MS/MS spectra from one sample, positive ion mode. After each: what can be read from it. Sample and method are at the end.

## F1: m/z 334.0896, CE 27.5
Major (>50%)	334.0898 [C14H17NNaO7+ (precursor)]
Moderate (10-50%)	145.0260 [C7H6NaO2+] 185.0422 [C6H10NaO5+]
Minor (<10%)	123.0440 [C7H7O2+] 126.0916 [C7H12NO+] 154.0862 [C8H12NO2+] 155.0708 [C8H11O3+] 172.0971 [C8H14NO3+] 212.0535 [C7H11NNaO5+] 307.0784
ID: Tentatively Dhurrin, N#CC(OC1OC(CO)C(O)C(O)C1O)c1ccc(O)cc1 or a related isomer (C14H17NO7, [M+Na]+).
Possible structures for C14H17NO7 [M+Na]+ (probability): 0.63 Dhurrin, N#CC(OC1OC(CO)C(O)C(O)C1O)c1ccc(O)cc1; 0.05 p-Glucosyloxymandelonitrile, N#CC(O)c1ccc(OC2OC(CO)C(O)C(O)C2O)cc1; 0.03 N#CC(OC1OC(CO)C(O)C(O)C1O)c1cccc(O)c1; 0.29 not listed

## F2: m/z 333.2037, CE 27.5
Major (>50%)	333.2040 [C18H30NaO4+ (precursor)]
Minor (<10%)	67.0551 [C5H7+] 95.0860 [C7H11+] 98.9848 105.0704 [C8H9+] 109.1017 [C8H13+] 119.0857 [C9H11+] 133.1016 [C10H13+] 137.0599 [C8H9O2+] 315.1933 [C18H28NaO3+]
ID: Tentative composition C18H30NaO4+.

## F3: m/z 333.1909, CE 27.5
Major (>50%)	153.1275 [C10H17O+]
Moderate (10-50%)	71.0500 [C4H7O+] 81.0706 [C6H9+] 93.0705 [C7H9+] 98.9847 107.0859 [C8H11+] 135.1170 [C10H15+] 137.0598 [C8H9O2+] 167.0706 [C9H11O3+]
Minor (<10%)	318.0370
ID: Likely formula C16H28O7 ([M+H]+, ion C16H29O7+).

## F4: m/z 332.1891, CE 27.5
Major (>50%)	109.1016 [C8H13+] 122.0274 [C3H8NO2S+] 211.1694 [C13H23O2+]
Moderate (10-50%)	67.0551 [C5H7+] 69.0343 [C4H5O+] 81.0706 [C6H9+] 85.0655 [C5H9O+] 111.0809 [C7H11O+] 123.1171 [C9H15+] 243.1414 [C13H23O2S+]
ID: Tentative composition C16H30NO4S+.

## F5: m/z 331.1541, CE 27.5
Major (>50%)	98.9847 127.0392 [C6H7O3+] 137.0598 [C8H9O2+] 151.0755 [C9H11O2+]
Moderate (10-50%)	91.0549 [C7H7+] 163.0756 [C10H11O2+] 189.0910 [C12H13O2+] 227.1068 [C15H15O2+] 255.1019 [C16H15O3+] 287.1280 [C17H19O4+]
ID: Likely formula C19H22O5 ([M+H]+, ion C19H23O5+).

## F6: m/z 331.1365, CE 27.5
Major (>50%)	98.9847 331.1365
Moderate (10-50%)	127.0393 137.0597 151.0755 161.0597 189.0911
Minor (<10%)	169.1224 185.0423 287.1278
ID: Ranked ion formulas (unconfirmed): C13H24NaO8+ (80% of fragment height). Small ions: 169.1224 C10H17O2+, 127.0393 C6H7O3+.

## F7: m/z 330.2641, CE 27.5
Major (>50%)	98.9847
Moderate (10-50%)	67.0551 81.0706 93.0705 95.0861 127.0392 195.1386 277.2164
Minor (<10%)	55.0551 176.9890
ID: Likely formula C18H32O4 ([M+NH4]+, ion C18H36NO4+). Much of the strong signal is not assigned to this ion.

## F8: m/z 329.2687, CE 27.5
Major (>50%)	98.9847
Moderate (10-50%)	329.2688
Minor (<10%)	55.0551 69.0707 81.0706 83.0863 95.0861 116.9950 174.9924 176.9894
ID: Tentative composition C19H37O4+. Much of the strong signal is not assigned to this ion.

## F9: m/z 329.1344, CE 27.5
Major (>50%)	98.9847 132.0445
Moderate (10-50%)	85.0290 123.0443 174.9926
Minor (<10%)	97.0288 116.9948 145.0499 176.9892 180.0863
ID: Small ions: 145.0499 C6H9O4+, 123.0443 C7H7O2+, 85.0290 C4H5O2+.

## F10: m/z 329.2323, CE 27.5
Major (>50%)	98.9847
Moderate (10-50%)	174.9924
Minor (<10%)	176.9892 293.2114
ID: Tentative composition C18H33O5+. Much of the strong signal is not assigned to this ion.

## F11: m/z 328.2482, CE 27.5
Major (>50%)	98.9847 109.1016 [C8H13+] 133.1013 [C10H13+]
Moderate (10-50%)	67.0551 [C5H7+] 81.0705 [C6H9+] 105.0703 [C8H9+] 107.0860 [C8H11+] 151.1117 [C10H15O+] 275.2008 [C18H27O2+] 293.2109 [C18H29O3+]
ID: Likely formula C18H30O4 ([M+NH4]+, ion C18H34NO4+).

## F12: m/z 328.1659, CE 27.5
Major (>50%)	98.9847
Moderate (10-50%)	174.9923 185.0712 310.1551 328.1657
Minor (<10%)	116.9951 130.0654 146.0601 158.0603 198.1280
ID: Losses from the precursor: H2O to 310.1551. Small ions: 130.0654 C9H8N+.

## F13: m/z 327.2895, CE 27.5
Major (>50%)	81.0706 [C6H9+] 98.9847
Moderate (10-50%)	67.0551 [C5H7+] 69.0707 [C5H9+] 93.0704 [C7H9+] 95.0861 [C7H11+] 107.0860 [C8H11+] 109.1016 [C8H13+] 123.1172 [C9H15+] 137.1327 [C10H17+]
ID: Likely formula C20H38O3 ([M+H]+, ion C20H39O3+).

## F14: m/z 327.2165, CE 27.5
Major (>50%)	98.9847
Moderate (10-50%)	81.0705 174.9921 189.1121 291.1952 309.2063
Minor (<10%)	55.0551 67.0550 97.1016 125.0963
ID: Likely formula C18H30O5 ([M+H]+, ion C18H31O5+). Much of the strong signal is not assigned to this ion.

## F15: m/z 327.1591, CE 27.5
Major (>50%)	98.9847 137.0598 [C8H9O2+]
Moderate (10-50%)	131.0493 [C9H7O+] 133.0649 [C9H9O+] 163.0754 [C10H11O2+] 174.9923 177.0911 [C11H13O2+] 327.1593 [C20H23O4+ (precursor)]
Minor (<10%)	103.0546 [C8H7+] 151.0755 [C9H11O2+]
ID: Ion formula C20H23O4+; adduct and structure open.
Possible structures (probability): 0.30 Secoisolariciresinol, COc1cc(CC(CO)C(CO)Cc2ccc(O)c(OC)c2)ccc1O as [M+H-2H2O]+; 0.05 CC=Cc1cc(OC)c2c(c1)C(C)C(c1ccc(O)c(OC)c1)O2 as [M+H]+; 0.65 not listed

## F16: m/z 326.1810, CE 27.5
Major (>50%)	85.0291 [C4H5O2+] 98.9847
Moderate (10-50%)	69.0343 [C4H5O+] 83.0862 [C6H11+] 97.0290 [C5H5O2+] 127.0392 [C6H7O3+] 145.0497 [C6H9O4+] 163.0602 [C6H11O5+] 174.9923
Minor (<10%)	61.0292 [C2H5O2+]
ID: Likely formula C13H24O8 ([M+NH4]+, ion C13H28NO8+).

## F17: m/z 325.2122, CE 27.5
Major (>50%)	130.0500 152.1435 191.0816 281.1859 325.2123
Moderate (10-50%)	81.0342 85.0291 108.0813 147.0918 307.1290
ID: Ranked ion formulas (unconfirmed): C17H29N2O4+ (80% of fragment height). Small ions: 152.1435 C10H18N+, 147.0918 C9H11N2+, 130.0500 C5H8NO3+, 108.0813 C7H10N+, 85.0291 C4H5O2+, 81.0342 C5H5O+.

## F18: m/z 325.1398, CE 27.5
Major (>50%)	191.0816 [C10H11N2O2+ from *n1c(=O)c(=O)[nH]c2cc(C)c(C)cc21]
Moderate (10-50%)	69.0343 [C4H5O+] 81.0342 [C5H5O+] 173.0713 [C10H9N2O+] 307.1290 [C15H19N2O5+] 325.1398 [C15H21N2O6+ (precursor)]
Minor (<10%)	71.0499 [C4H7O+] 99.0446 [C5H7O2+] 145.0761 [C9H9N2+] 147.0918 [C9H11N2+]
ID: [M+H]+ of C15H20N2O6, probably Quinoxalinedione + 2Methyl +, Cc1cc2[nH]c(=O)c(=O)n(CC(O)C(O)C(O)CO)c2cc1C. Class: Diazanaphthalenes.
Possible structures for C15H20N2O6 [M+H]+ (probability): 0.82 Quinoxalinedione + 2Methyl +, Cc1cc2[nH]c(=O)c(=O)n(CC(O)C(O)C(O)CO)c2cc1C; 0.18 not listed

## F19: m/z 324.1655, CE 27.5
Major (>50%)	145.0861 [C7H13O3+]
Moderate (10-50%)	70.0660 81.0707 [C6H9+] 85.0291 [C4H5O2+] 109.0651 [C7H9O+] 127.0757 [C7H11O2+] 145.0499 [C6H9O4+] 163.0392 [C9H7O3+] 235.0972 [C13H15O4+] 264.0295
ID: Tentative composition C13H26NO8+.

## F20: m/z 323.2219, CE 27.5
Major (>50%)	67.0551 [C5H7+] 81.0706 [C6H9+] 91.0548 [C7H7+] 93.0705 [C7H9+] 107.0859 [C8H11+] 109.1017 [C8H13+] 133.1015 [C10H13+] 151.1118 [C10H15O+] 273.1848 [C18H25O2+] 291.1960 [C18H27O3+]
ID: A weak lead: FA 18:4;O2 methyl ester, C19H30O4, [M+H]+.

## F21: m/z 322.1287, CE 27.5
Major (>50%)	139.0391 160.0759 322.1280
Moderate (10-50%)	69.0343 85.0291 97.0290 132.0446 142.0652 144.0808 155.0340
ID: Ranked ion formulas (unconfirmed): C16H20NO6+ (84% of fragment height). If C16H20NO6+: fragments: 160.0759 C10H10NO+, 155.0340 C7H7O4+, 144.0808 C10H10N+, 142.0652 C10H8N+, 139.0391 C7H7O3+, 132.0446 C8H6NO+, 97.0290 C5H5O2+, 85.0291 C4H5O2+, 69.0343 C4H5O+. Losses from the precursor: C6H10O5 to 160.0759, C6H12O6 to 142.0652.

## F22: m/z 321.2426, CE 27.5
Major (>50%)	81.0342 [C5H5O+] 81.0706 [C6H9+] 109.1016 [C8H13+] 145.0285 177.0548
Moderate (10-50%)	93.0705 [C7H9+] 95.0862 [C7H11+] 107.0860 [C8H11+] 117.0339 [C8H5O+] 121.1015 [C9H13+]
ID: Likely formula C20H32O3 ([M+H]+, ion C20H33O3+).

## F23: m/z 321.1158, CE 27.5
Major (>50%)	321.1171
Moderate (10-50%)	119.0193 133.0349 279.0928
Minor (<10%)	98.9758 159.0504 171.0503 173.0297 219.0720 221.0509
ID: No annotation.

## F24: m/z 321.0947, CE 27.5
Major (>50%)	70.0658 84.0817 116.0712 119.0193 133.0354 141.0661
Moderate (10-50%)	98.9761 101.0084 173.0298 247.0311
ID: Small ions: 141.0661 C6H9N2O2+, 116.0712 C5H10NO2+, 70.0658 C4H8N+. Often a marker: 70.0658 (proline immonium); isomers are possible.

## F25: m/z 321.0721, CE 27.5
Major (>50%)	246.0400 [C12H8NO5+] 294.0611 [C13H12NO7+]
Moderate (10-50%)	107.0496 [C7H7O+] 137.0235 [C7H5O3+] 148.0396 [C8H6NO2+] 208.0971 218.0449 [C11H8NO4+] 276.0506 [C13H10NO6+] 303.1338 321.0710 [C14H13N2O7+ (precursor)]
ID: Tentative composition C14H13N2O7+.

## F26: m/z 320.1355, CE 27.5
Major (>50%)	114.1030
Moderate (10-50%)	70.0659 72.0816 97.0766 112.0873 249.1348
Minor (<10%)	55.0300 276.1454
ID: Small ions: 114.1030 C5H12N3+, 112.0873 C5H10N3+, 97.0766 C5H9N2+.

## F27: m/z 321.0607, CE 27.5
Major (>50%)	139.0391 [C7H7O3+] 149.0235 [C8H5O3+] 153.0184 [C7H5O4+] 275.0550 [C14H11O6+]
Moderate (10-50%)	153.0547 [C8H9O3+] 195.0292 [C9H7O5+] 229.0496 [C13H9O4+] 247.0604 [C13H11O5+] 303.0501 [C15H11O7+] 321.0604 [C15H13O8+ (precursor)]
ID: [M+H]+ of C15H12O8; best candidate, uncertain: Dihydromyricetin, O=C1c2c(O)cc(O)cc2OC(c2cc(O)c(O)c(O)c2)C1O. Class: Flavonoids.
Possible structures for C15H12O8 [M+H]+ (probability): 0.63 Dihydromyricetin, O=C1c2c(O)cc(O)cc2OC(c2cc(O)c(O)c(O)c2)C1O; 0.15 O=C1C(O)c2c(O)cc(O)cc2OC1c1ccc(O)c(O)c1O; 0.05 O=C1c2c(O)cc(O)cc2OC(c2cc(O)c(O)cc2O)C1O; 0.05 O=C1c2c(O)cc(O)cc2OC(c2c(O)cc(O)cc2O)C1O; 0.12 not listed

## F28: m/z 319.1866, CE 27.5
Major (>50%)	72.0816 [C4H10N+] 84.0451 [C4H6NO+] 110.0969 [C7H12N+] 114.1030 138.0915 [C8H12NO+] 174.1127 [C8H16NO3+] 283.1654 [C14H23N2O4+] 319.1869 [C14H27N2O6+ (precursor)]
Moderate (10-50%)	156.1021 [C8H14NO2+] 180.0782
ID: Tentative composition C14H27N2O6+.

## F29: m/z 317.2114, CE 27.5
Major (>50%)	109.1016 [C8H13+] 137.0963 [C9H13O+] 317.2114 [C20H29O3+ (precursor)]
Moderate (10-50%)	67.0551 [C5H7+] 81.0706 [C6H9+] 95.0498 [C6H7O+] 95.0861 [C7H11+] 107.0860 [C8H11+] 119.0859 [C9H11+] 151.0755 [C9H11O2+]
ID: Likely formula C20H28O3 ([M+H]+, ion C20H29O3+).
Possible structures for C20H28O3 [M+H]+ (probability): 0.18 hydroxyretinoate, CC(C=CC1=C(C)C(O)CCC1(C)C)=CC=CC(C)=CC(=O)O; 0.07 CC(C=CC1=C(C)C(=O)C(O)CC1(C)C)=CC=CC(C)=CCO; 0.05 CC(C=CC=C(C)C=CC(=O)C1(C)CC(O)CC1(C)C)=CC=O; 0.03 CC(C=CC=C(C)C=CC12OC1(C)CC(O)CC2(C)C)=CC=O (in silico); 0.67 not listed

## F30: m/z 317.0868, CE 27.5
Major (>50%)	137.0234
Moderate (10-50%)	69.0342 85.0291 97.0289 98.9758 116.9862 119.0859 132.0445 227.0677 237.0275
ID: Losses from the precursor: C6H12O6 to 137.0234. Small ions: 97.0289 C5H5O2+, 85.0291 C4H5O2+.

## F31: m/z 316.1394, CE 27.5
Major (>50%)	154.0864 [C8H12NO2+]
Moderate (10-50%)	86.0971 [C5H12N+] 108.0812 [C7H10N+] 124.0760 [C7H10NO+] 136.0757 [C8H10NO+]
Minor (<10%)	85.0291 [C4H5O2+] 91.0548 [C7H7+] 96.0814 [C6H10N+] 139.0394 [C7H7O3+] 199.1809
ID: Likely formula C14H21NO7 ([M+H]+, ion C14H22NO7+). Class: Organooxygen compounds.

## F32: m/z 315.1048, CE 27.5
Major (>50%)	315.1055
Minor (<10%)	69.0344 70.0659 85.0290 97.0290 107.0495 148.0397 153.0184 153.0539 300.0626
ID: Small ions: 107.0495 C7H7O+, 97.0290 C5H5O2+, 85.0290 C4H5O2+.

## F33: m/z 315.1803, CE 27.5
Major (>50%)	111.0444 [C6H7O2+] 163.1117 [C11H15O+] 181.1223 [C11H17O2+] 191.1067 227.1279 [C12H19O4+] 300.0629
Moderate (10-50%)	67.0550 [C5H7+] 83.0498 [C5H7O+] 153.1274 [C10H17O+] 315.1799 [C16H27O6+ (precursor)]
ID: Tentative composition C16H27O6+.

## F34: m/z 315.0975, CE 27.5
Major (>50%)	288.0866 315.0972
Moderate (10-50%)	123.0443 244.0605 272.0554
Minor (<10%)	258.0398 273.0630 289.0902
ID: Ranked ion formulas (unconfirmed): C16H15N2O5+ (87% of fragment height). If right, neutral C16H14N2O5, [M+H]+. If C16H15N2O5+: assigned ions: 288.0866 C15H14NO5+, 272.0554 C14H10NO5+, 258.0398 C13H8NO5+, 244.0605 C13H10NO4+, 123.0443 C7H7O2+. Losses from the precursor: HCN to 288.0866.

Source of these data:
Organism listed for the study: Macadamia ternifolia
Instrument: Q Exactive
Project: Reference metabolome of Macadamia ternifolia, several tissues, redundant spectra removed
